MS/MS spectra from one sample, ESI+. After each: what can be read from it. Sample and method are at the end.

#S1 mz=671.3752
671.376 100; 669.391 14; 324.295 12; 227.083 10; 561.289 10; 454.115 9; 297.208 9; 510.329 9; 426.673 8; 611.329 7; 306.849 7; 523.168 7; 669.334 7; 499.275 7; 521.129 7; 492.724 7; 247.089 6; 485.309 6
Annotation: Composition C36H56NaO10+; not identified further. Another ion of the same compound would help confirm this. Observed at 4.8 min.

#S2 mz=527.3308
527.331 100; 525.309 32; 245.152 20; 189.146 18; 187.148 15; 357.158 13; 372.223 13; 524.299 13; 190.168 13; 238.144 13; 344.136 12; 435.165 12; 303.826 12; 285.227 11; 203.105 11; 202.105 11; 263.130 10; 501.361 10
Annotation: Tentative composition C30H48NaO6+. A better scan would help confirm this. Observed at 4.9 min.

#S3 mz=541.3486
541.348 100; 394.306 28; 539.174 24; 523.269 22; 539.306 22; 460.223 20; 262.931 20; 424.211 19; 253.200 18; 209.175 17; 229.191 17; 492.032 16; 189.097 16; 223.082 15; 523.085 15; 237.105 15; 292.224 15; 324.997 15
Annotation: Tentative composition C31H50NaO6+. Another ion of the same compound would help confirm this. Much of the strong signal is not assigned to this ion. Observed at 5.2 min.

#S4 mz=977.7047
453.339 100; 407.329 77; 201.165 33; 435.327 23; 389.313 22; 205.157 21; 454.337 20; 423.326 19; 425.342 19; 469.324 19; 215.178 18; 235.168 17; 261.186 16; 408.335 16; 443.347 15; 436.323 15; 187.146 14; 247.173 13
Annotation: Tentative composition C60H97O10+. Another ion of the same compound would help confirm this. Observed at 5.6 min.

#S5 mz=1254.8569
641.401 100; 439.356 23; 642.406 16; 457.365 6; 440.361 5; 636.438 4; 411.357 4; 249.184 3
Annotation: Composition C72H120NO16+; not identified further. Another ion of the same compound would help confirm this. Much of the strong signal is not assigned to this ion. Observed at 6.3 min.

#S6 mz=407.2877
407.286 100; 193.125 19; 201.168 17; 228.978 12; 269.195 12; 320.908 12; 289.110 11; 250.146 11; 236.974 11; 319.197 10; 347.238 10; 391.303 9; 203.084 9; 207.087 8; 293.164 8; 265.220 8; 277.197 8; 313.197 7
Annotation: Tentative composition C21H40N2NaO4+. Another ion of the same compound would help confirm this. Observed at 6.9 min.

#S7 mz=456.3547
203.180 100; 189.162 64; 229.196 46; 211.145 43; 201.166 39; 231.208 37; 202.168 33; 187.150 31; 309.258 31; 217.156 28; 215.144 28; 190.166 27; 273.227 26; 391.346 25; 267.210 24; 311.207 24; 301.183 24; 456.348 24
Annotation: Tentative composition C30H47O3+. What was isolated is the M+1 isotope of that ion. Observed at 7.2 min.

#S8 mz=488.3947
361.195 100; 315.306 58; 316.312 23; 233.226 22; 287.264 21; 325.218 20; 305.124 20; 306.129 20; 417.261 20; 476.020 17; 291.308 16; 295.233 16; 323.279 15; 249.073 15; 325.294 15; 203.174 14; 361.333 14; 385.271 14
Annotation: Tentative composition C27H54NO6+. Another ion of the same compound would help confirm this. Much of the strong signal is not assigned to this ion. Observed at 9.3 min.

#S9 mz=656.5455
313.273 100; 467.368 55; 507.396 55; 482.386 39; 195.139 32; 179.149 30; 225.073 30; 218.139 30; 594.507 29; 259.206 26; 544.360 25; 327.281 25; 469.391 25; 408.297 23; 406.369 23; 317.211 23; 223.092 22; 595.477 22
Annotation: Tentative composition C38H74NO7+. Observed at 10.4 min.

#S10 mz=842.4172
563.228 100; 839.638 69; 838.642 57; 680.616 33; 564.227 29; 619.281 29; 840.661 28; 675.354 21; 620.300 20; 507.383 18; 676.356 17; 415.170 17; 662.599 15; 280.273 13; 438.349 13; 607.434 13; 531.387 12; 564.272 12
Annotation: Tentative composition C49H61O12+. What was isolated is the M+1 isotope of that ion. Observed at 10.8 min.

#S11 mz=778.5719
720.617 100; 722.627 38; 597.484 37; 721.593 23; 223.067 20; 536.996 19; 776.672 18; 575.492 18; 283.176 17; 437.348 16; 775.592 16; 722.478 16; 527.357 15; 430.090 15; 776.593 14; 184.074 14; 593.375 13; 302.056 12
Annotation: Tentative composition C45H81NO7P+. A better scan would help confirm this. Observed at 11.9 min.

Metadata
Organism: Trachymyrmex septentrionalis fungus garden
Mass spectrometer: maXis
Material: fungus garden
Method: C18 reversed phase, ESI, maXis Q-TOF
Extract: dichloromethane/methanol
Data set: NSF T septentrionalis Fungus Gardens Extracts 01
